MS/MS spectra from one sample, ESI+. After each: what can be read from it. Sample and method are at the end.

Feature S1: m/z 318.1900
strong (>30%): 99.0439 [C5H7O2+] 167.0337 [C8H7O4+] 283.1530 [C15H23O5+ (loss of H2O + NH3)]
medium (5-30%): 71.0493 [C4H7O+] 81.0699 [C6H9+] 83.0491 [C5H7O+] 93.0698 [C7H9+] 95.0853 [C7H11+] 97.0647 [C6H9O+] 100.0472 101.0597 [C5H9O2+] 107.0489 [C7H7O+] 107.0854 [C8H11+] 119.0854 [C9H11+] 121.1011 [C9H13+] 123.0440 [C7H7O2+] 123.0803 125.0597 [C7H9O2+] 135.1168 [C10H15+] 137.0963 [C9H13O+] 139.1118 [C9H15O+] 147.0440 [C9H7O2+] 163.1112 [C11H15O+] 165.0545 [C9H9O3+] 165.0909 [C10H13O2+] 168.0370 181.0492 183.1016 [C10H15O3+] 227.1270 [C12H19O4+ (loss of C3H9NO2)] 245.1376 [C12H21O5+ (loss of C3H7NO)] 284.1567 297.0654 301.1635 [C15H25O6+ (loss of NH3)]
weak (<5%): 109.0648 [C7H9O+] 111.0804 [C7H11O+] 274.0492
Which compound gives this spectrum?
C15H28NO6+; most likely C15H24O6 as [M+NH4]+. No structure assigned. Estimated probability 0.90. tR 2.6 min.

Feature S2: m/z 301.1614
strong (>30%): 85.0284 [C4H5O2+] 99.0439 [C5H7O2+] 209.1171 [C12H17O3+ (loss of C3H8O3)] 249.1479 267.1583
medium (5-30%): 93.0698 [C7H9+] 95.0853 [C7H11+] 97.0647 [C6H9O+] 101.0596 [C5H9O2+] 107.0853 [C8H11+] 111.0804 [C7H11O+] 121.0648 [C8H9O+] 121.1011 [C9H13+] 123.0803 125.0597 [C7H9O2+] 125.0961 127.0752 [C7H11O2+] 137.0598 [C8H9O2+] 139.0754 [C8H11O2+] 139.1117 [C9H15O+] 141.0909 [C8H13O2+] 143.0701 [C7H11O3+] 149.0961 [C10H13O+] 155.1066 [C9H15O2+] 163.1117 [C11H15O+] 165.0910 [C10H13O2+] 167.1066 [C10H15O2+] 181.0492 183.1015 [C10H15O3+] 191.1064 [C12H15O2+] 197.1171 [C11H17O3+] 207.1015 [C12H15O3+ (loss of C3H10O3)] 207.1375 [C13H19O2+ (loss of C2H6O4)] 231.1375 265.1425 [C15H21O4+ (loss of 2 H2O)] 268.1617
Identity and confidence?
Ion formula probably C15H25O6+. A better scan would help confirm this. Estimated probability 0.85. tR 2.6 min.

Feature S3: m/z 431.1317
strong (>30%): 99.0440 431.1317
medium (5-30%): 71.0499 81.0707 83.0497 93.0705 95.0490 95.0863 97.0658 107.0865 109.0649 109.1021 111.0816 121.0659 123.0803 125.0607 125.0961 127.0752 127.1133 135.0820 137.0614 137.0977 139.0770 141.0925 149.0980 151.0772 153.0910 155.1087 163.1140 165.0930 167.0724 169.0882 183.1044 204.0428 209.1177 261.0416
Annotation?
Low-mass fragments fit 125.0607 C7H9O2+, 121.0659 C8H9O+, 111.0816 C7H11O+, 109.1021 C8H13+, 107.0865 C8H11+, 97.0658 C6H9O+, 95.0863 C7H11+, 93.0705 C7H9+, 81.0707 C6H9+, 71.0499 C4H7O+. No confident formula. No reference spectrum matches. tR 2.6 min.

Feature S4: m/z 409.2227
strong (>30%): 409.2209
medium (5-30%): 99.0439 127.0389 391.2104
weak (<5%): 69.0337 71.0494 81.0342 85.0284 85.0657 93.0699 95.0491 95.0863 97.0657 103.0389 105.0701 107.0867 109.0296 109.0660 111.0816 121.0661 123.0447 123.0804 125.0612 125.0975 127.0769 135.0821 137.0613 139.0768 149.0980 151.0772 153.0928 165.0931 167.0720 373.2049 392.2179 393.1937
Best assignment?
Mass differences fit H2O to 391.2104. Formula candidates: C22H33O7+ (score 0.68, explains 87%); C23H29N4O3+ (score 0.32, explains 87%). Top candidate: [M+H]+ of C22H32O7. Assuming C22H33O7+: main product ions: 393.1937 C21H29O7+, 391.2104 C22H31O6+, 127.0389 C6H7O3+, 123.0447 C7H7O2+, 111.0816 C7H11O+, 109.0660 C7H9O+, 109.0296 C6H5O2+, 107.0867 C8H11+, 105.0701 C8H9+, 103.0389 C4H7O3+, 99.0439 C5H7O2+, 97.0657 C6H9O+, 95.0863 C7H11+, 95.0491 C6H7O+, 93.0699 C7H9+, 85.0657 C5H9O+, 85.0284 C4H5O2+, 81.0342 C5H5O+, 71.0494 C4H7O+, 69.0337 C4H5O+. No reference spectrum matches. tR 2.6 min.

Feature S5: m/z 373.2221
strong (>30%): 109.1011 [C8H13+] 119.0855 [C9H11+] 135.1168 [C10H15+] 175.1480 [C13H19+] 193.1587 [C13H21O+] 211.1691 [C13H23O2+]
medium (5-30%): 69.0701 [C5H9+] 81.0699 [C6H9+] 83.0491 [C5H7O+] 95.0854 [C7H11+] 99.0439 [C5H7O2+] 107.0854 [C8H11+] 109.0647 [C7H9O+] 110.1044 121.1011 [C9H13+] 123.0803 133.1011 [C10H13+] 136.1202 137.0597 [C8H9O2+] 137.0961 [C9H13O+] 149.1324 [C11H17+] 151.1116 [C10H15O+] 151.1481 [C11H19+] 176.1515 177.0908 [C11H13O2+] 179.0701 [C10H11O3+] 194.1620 212.1725
weak (<5%): 85.0284 [C4H5O2+] 93.0698 [C7H9+] 99.0803 [C6H11O+] 105.0698 [C8H9+] 111.0804 [C7H11O+] 123.1167 [C9H15+] 161.0593 167.0699
What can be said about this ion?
C19H33O7+; most likely C19H32O7 as [M+H]+. No structure assigned. Estimated probability 0.98. tR 2.7 min.
Structure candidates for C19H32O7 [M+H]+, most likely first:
  CC1=CC(=O)CC(C)(C)C1CCC(C)OC1OC(CO)C(O)C(O)C1O (0.12)
  not listed (0.88)

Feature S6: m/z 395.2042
strong (>30%): 395.2045 [C19H32NaO7+ precursor]
weak (<5%): 59.0499 [C3H7O+] 71.0499 [C4H7O+] 81.0706 [C6H9+] 85.0291 [C4H5O2+] 93.0700 [C7H9+] 95.0489 [C6H7O+] 95.0862 [C7H11+] 99.0440 [C5H7O2+] 105.0710 [C8H9+] 107.0854 [C8H11+] 109.0650 [C7H9O+] 111.0815 [C7H11O+] 119.0867 [C9H11+] 121.0661 123.0436 [C7H7O2+] 123.0818 125.0610 [C7H9O2+] 125.0962 127.0768 127.1129 [C8H15O+] 135.0806 137.0600 [C8H9O2+] 139.0771 149.0961 [C10H13O+] 151.0770 153.0929 155.1084 161.0620 162.0673 167.0721 179.0719 181.0495 [C9H9O4+] 209.1167 [C12H17O3+] 251.1294 [C14H19O4+] 377.1954 [C19H30NaO6+ (loss of H2O)]
Best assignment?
Tentatively Megastigm-5-en-4-one 9-glucoside, CC1=C(CCC(C)OC2OC(CO)C(O)C(O)C2O)C(C)(C)CCC1=O or a related isomer (C19H32O7, [M+Na]+). Likely class: Fatty Acyls. This ion alone may not settle the call. Estimated probability 0.52. tR 2.7 min.

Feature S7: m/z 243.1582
strong (>30%): 71.0493 [C4H7O+] 73.0649 [C4H9O+] 81.0699 [C6H9+] 93.0698 [C7H9+] 95.0854 [C7H11+] 97.0647 [C6H9O+] 99.0803 [C6H11O+] 107.0854 [C8H11+] 121.1011 [C9H13+] 135.1170 [C10H15+] 139.1118 [C9H15O+] 163.1115 [C11H15O+ (loss of C2H8O3)] 165.1273 [C11H17O+ (loss of C2H6O3)] 167.1066 [C10H15O2+ (loss of C3H8O2)] 183.1379 [C11H19O2+ (loss of C2H4O2)] 227.1274 [C12H19O4+ (loss of CH4)]
medium (5-30%): 67.0545 [C5H7+] 69.0701 [C5H9+] 79.0543 [C6H7+] 85.0648 [C5H9O+] 99.0439 [C5H7O2+] 105.0698 [C8H9+] 109.0647 [C7H9O+] 111.0803 [C7H11O+] 111.1168 [C8H15+] 119.0854 [C9H11+] 123.0805 125.0960 137.1325 [C10H17+] 145.1012 [C11H13+ (loss of C2H10O4)] 147.1167 [C11H15+ (loss of C2H8O4)] 149.0962 [C10H13O+ (loss of C3H10O3)] 181.1220 [C11H17O2+ (loss of C2H6O2)] 185.1174 [C10H17O3+ (loss of C3H6O)] 207.1376 [C13H19O2+ (loss of 2 H2O)] 209.1177 [C12H17O3+ (loss of CH6O)]
Best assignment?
C13H23O4+; most likely C13H22O4 as [M+H]+. No structure assigned. Estimated probability 0.87. tR 2.7 min.

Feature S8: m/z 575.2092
strong (>30%): 123.0440 [C7H7O2+] 151.0389 [C8H7O3+] 181.0494 [C9H9O4+] 245.0439 425.0861 545.1996 [C26H34NaO11+ (loss of CH2O)] 575.2087 [C27H36NaO12+ precursor]
medium (5-30%): 93.0707 [C7H9+] 95.0497 [C6H7O+] 107.0490 [C7H7O+] 121.0647 [C8H9O+] 137.0614 139.0406 139.0755 [C8H11O2+] 147.0443 [C9H7O2+] 153.0567 155.0335 [C7H7O4+] 163.0410 165.0568 167.0719 189.0525 [C9H10NaO3+] 207.0681 217.0526 227.1309 307.1506 [C15H24NaO5+] 413.1621 443.1660 [C22H28NaO8+] 447.3546 544.1922 546.2143
weak (<5%): 153.0924 169.0509 181.0872 181.1238 187.1133 291.1229
Best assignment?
Ion formula probably C27H36NaO12+. Estimated probability 0.59. tR 2.7 min.

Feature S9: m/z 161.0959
strong (>30%): 139.9821 161.0959 [C11H13O+ precursor]
medium (5-30%): 105.0698 [C8H9+ (loss of C3H4O)] 107.0490 [C7H7O+ (loss of C4H6)] 116.9661 131.0491 [C9H7O+ (loss of C2H6)] 133.0649 [C9H9O+ (loss of C2H4)] 146.0726
weak (<5%): 56.9655 79.0550 80.9450 84.9597 91.0541 [C7H7+ (loss of C4H6O)] 93.0706 98.9564 103.0542 [C8H7+ (loss of C3H6O)] 106.0742 107.0864 114.9710 115.0554 [C9H7+ (loss of C2H6O)] 115.9699 117.0559 119.0500 [C8H7O+ (loss of C3H6)] 119.0868 [C9H11+ (loss of C2H2O)] 121.0662 132.0571 133.1012 [C10H13+ (loss of CO)] 134.0685 135.0820 137.9871 138.0357 138.9859 140.0306 143.0871 145.1025 159.0825
Which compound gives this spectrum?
Ion formula probably C11H13O+. Estimated probability 0.76. tR 2.7 min.

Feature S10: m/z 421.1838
strong (>30%): 89.0596 [C4H9O2+] 123.0439 [C7H7O2+] 167.0701 [C9H11O3+] 181.0494 [C9H9O4+] 183.0651 [C9H11O4+] 208.0728 226.0832
medium (5-30%): 69.0336 [C4H5O+] 87.0440 [C4H7O2+] 95.0491 [C6H7O+] 99.0439 [C5H7O2+] 107.0491 [C7H7O+] 109.0648 [C7H9O+] 111.0440 [C6H7O2+] 133.0647 [C9H9O+] 133.0859 [C6H13O3+] 137.0598 [C8H9O2+] 140.0469 151.0388 [C8H7O3+] 153.0545 [C8H9O3+] 155.0702 [C8H11O3+] 165.0544 [C9H9O3+] 168.0764 179.0701 [C10H11O3+] 180.0780 184.0685 193.0496 [C10H9O4+] 193.0861 [C11H13O3+] 197.0444 [C9H9O5+] 197.0810 [C10H13O4+] 207.0650 [C11H11O4+] 225.0753 [C11H13O5+] 233.1166 [C14H17O3+] 249.1115 [C14H17O4+] 403.1726 [C22H27O7+ (loss of H2O)] 421.1887 [C22H29O8+ precursor]
Annotation?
C22H29O8+; most likely C22H28O8 as [M+H]+. No structure assigned. Estimated probability 0.89. tR 2.7 min.

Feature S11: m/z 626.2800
strong (>30%): 107.0490 [C7H7O+] 133.0648 [C9H9O+]
medium (5-30%): 87.0441 [C4H7O2+] 97.0284 [C5H5O2+] 108.0524 115.0390 [C5H7O3+] 133.0502 [C5H9O4+] 134.0698 149.0593 [C9H9O2+] 165.0930 177.0909 [C11H13O2+] 181.0492 [C9H9O4+] 191.1070 [C12H15O2+] 277.1060 [C15H17O5+] 297.1469 [C19H21O3+] 298.1505 315.1571 [C19H23O4+]
weak (<5%): 69.0341 85.0291 [C4H5O2+] 121.0661 139.0398 151.0406 167.0726 187.1141 205.0498 [C11H9O4+] 281.1563 447.3558
Best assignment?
Tentatively O=C(CCc1ccc(O)cc1)CC(CCc1ccc(O)cc1)OC1OCC(O)C(OC2OC(CO)C(O)C(O)C2O)C1O or a related isomer (C30H40O13, [M+NH4]+). Estimated probability 0.52. tR 2.7 min.
Structure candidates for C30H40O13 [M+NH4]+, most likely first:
  O=C(CCc1ccc(O)cc1)CC(CCc1ccc(O)cc1)OC1OC(CO)C(O)C(O)C1OC1OCC(O)(CO)C1O (0.05)
  O=C(CCc1ccc(O)cc1)CC(CCc1ccc(O)cc1)OC1OC(COC2OC(CO)C(O)C2O)C(O)C(O)C1O (0.04)
  O=C(CCc1ccc(O)cc1)CC(CCc1ccc(O)cc1)OC1OC(COC2OCC(O)(CO)C2O)C(O)C(O)C1O (0.04)
  O=C(CCc1ccc(O)cc1)CC(CCc1ccc(O)cc1)OC1OCC(O)C(OC2OC(CO)C(O)C(O)C2O)C1O (0.03)
  not listed (0.84)

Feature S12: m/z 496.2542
strong (>30%): 107.0490 [C7H7O+]
medium (5-30%): 108.0523 133.0648 [C9H9O+] 147.0803 [C10H11O+] 187.1116 [C13H15O+] 281.1526
weak (<5%): 121.0647 134.0681 145.0648 161.0959 [C11H13O+] 188.1150 282.1560 299.1630
Identity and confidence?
Tentatively OCC1OC(OC(CCc2ccc(O)cc2)CC(O)CCc2ccc(O)cc2)C(O)C(O)C1O or a related isomer (C25H34O9, [M+NH4]+). Estimated probability 0.52. tR 2.7 min.
Structure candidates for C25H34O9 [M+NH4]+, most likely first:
  OCC1OC(OC(CCc2ccc(O)cc2)CC(O)CCc2ccc(O)cc2)C(O)C(O)C1O (0.52)
  OCC1OC(OC(CCc2ccc(O)cc2)C(O)CCCc2ccc(O)cc2)C(O)C(O)C1O (0.06)
  not listed (0.42)

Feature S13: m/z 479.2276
strong (>30%): 107.0490 [C7H7O+]
medium (5-30%): 108.0523 131.0491 [C9H7O+] 133.0647 [C9H9O+] 147.0803 [C10H11O+] 149.0596 [C9H9O2+] 157.0645 [C11H9O+] 161.0958 [C11H13O+] 173.0596 [C11H9O2+] 187.1116 [C13H15O+] 281.1525 [C19H21O2+]
weak (<5%): 121.0646 [C8H9O+] 134.0681 145.0648 [C10H9O+] 159.0802 171.0803 173.0958 175.0755 185.0957 188.1150 199.0752 211.1115 269.1005 305.1523 347.1632 447.3468
What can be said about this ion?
Tentatively OCC1OC(OC(CCc2ccc(O)cc2)CC(O)CCc2ccc(O)cc2)C(O)C(O)C1O or a related isomer (C25H34O9, [M+H]+). Estimated probability 0.59. tR 2.7 min.
Structure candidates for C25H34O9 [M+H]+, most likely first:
  OCC1OC(OC(CCc2ccc(O)cc2)CC(O)CCc2ccc(O)cc2)C(O)C(O)C1O (0.59)
  OCC1OC(OC(CCCCc2ccc(O)c(O)c2)CCc2ccc(O)cc2)C(O)C(O)C1O (0.05)
  not listed (0.36)

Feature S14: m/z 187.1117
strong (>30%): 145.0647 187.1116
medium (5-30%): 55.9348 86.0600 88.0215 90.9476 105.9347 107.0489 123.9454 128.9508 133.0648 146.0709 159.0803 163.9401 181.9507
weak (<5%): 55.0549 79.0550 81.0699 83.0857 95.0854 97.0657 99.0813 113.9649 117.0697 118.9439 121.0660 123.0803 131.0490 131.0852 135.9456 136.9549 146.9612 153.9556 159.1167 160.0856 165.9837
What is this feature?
The ion is C13H15O+. A better scan would help confirm this. tR 2.7 min.

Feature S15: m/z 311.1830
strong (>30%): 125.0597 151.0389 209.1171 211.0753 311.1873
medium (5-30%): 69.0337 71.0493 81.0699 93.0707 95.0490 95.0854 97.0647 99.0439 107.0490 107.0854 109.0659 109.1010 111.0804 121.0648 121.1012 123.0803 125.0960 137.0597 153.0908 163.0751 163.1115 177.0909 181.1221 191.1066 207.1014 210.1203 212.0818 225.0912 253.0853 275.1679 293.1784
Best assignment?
Reads as calcium adduct ion (CaC11H31N2O5+). Estimated probability 0.59. tR 2.7 min.

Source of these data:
Organism or sample type: Homo sapiens
Acquired on: Q Exactive
Preparation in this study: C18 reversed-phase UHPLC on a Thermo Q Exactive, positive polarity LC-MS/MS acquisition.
Material: feces
Method: C18 RP-UHPLC, positive mode, Q Exactive
Title: ONR HumanStudy
Repository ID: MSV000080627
